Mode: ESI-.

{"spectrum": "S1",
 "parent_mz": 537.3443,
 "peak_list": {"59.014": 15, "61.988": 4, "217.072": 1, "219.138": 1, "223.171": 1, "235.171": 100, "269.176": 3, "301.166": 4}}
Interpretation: Formula candidates: C31H45N4O4- 0.36. Low-mass fragments fit 59.014 C2H3O2-. Collision energy 27.5.

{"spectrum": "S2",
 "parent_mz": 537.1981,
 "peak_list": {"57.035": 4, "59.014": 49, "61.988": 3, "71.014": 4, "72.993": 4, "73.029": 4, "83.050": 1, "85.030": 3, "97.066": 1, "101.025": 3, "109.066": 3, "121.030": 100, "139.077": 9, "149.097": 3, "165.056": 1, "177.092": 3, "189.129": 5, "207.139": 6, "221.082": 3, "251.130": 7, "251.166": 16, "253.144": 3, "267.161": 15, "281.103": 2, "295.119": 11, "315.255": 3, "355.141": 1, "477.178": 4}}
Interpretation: Tentative composition C26H33O12-. Estimated probability 0.84. Collision energy 27.5.
Fragment ions: 57.035: C3H5O- | 59.014: C2H3O2- | 121.030: C7H5O2- | 139.077: C8H11O2- | 189.129: C13H17O- | 207.139: C13H19O2- | 251.130: C14H19O4- | 251.166: C15H23O3- | 267.161: C15H23O4- | 295.119: C15H19O6-

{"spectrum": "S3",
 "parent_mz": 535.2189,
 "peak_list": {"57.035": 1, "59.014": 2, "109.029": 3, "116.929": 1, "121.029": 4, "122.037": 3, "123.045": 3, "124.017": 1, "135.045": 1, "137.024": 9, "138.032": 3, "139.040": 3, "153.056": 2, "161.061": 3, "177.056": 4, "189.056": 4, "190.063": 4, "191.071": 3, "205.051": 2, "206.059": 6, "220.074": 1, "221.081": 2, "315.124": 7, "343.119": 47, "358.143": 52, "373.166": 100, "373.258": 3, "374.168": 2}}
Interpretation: [M-H]- of C27H36O11; a weak lead is COc1ccc(CC2COC(O)C2Cc2ccc(OC3OC(CO)C(O)C(O)C3O)c(OC)c2)cc1OC or something close to it. Estimated probability 0.51. Collision energy 27.5.
Fragment ions: 137.024: C7H5O3- | 189.056: C11H9O3- | 315.124: C18H19O5- | 343.119: C19H19O6- | 358.143: C20H22O6-• | 373.166: C21H25O6-

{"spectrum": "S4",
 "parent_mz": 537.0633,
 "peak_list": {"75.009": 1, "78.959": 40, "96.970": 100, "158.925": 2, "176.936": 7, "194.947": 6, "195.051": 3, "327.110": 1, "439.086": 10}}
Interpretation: Likely inorganic or metal-containing ion. Estimated probability 0.80. Collision energy 27.5.

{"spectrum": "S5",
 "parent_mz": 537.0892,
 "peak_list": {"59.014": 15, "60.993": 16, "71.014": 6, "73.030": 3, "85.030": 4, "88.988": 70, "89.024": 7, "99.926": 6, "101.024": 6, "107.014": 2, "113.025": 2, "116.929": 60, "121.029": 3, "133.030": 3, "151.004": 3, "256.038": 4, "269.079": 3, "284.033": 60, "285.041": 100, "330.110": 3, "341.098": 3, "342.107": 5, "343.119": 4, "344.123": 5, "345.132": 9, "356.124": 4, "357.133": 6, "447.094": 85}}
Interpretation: Tentative composition C23H21O15-. Estimated probability 0.83. Collision energy 27.5.
Fragment ions: 59.014: C2H3O2- | 60.993: CHO3- | 71.014: C3H3O2- | 85.030: C4H5O2- | 88.988: C2HO4- | 89.024: C3H5O3- | 101.024: C4H5O3- | 284.033: C15H8O6-• | 285.041: C15H9O6- | 447.094: C21H19O11- (loss of C2H2O4)

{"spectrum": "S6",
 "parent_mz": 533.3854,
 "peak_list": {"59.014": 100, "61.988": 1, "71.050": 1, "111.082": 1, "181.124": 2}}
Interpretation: Tentative composition C32H53O6-. Estimated probability 0.89. Collision energy 27.5.
Fragment ions: 59.014: C2H3O2-

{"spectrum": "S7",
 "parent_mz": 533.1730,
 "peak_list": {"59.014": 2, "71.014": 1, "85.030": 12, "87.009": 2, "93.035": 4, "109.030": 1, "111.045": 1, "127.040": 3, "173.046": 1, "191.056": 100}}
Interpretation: Tentative composition C19H33O17-. Estimated probability 0.82. Collision energy 27.5.
Fragment ions: 85.030: C4H5O2- | 191.056: C7H11O6-

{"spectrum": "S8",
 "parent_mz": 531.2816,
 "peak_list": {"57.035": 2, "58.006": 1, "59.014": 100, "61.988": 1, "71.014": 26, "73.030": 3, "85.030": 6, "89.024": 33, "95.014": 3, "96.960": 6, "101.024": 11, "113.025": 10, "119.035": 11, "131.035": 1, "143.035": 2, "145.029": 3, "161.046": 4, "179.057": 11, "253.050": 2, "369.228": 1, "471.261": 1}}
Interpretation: Ion C26H43O11-, likely [M-H]- of C26H44O11; structure open. Estimated probability 0.86. Collision energy 27.5.
Fragment ions: 59.014: C2H3O2- | 71.014: C3H3O2- | 85.030: C4H5O2- | 89.024: C3H5O3- | 101.024: C4H5O3- | 113.025: C5H5O3- | 119.035: C4H7O4- | 179.057: C6H11O6-

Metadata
Species named by the depositors: Illicium henryi
Acquired on: Q Exactive
Data set: Reference metabolome of Illicium henryi, several tissues, redundant spectra removed
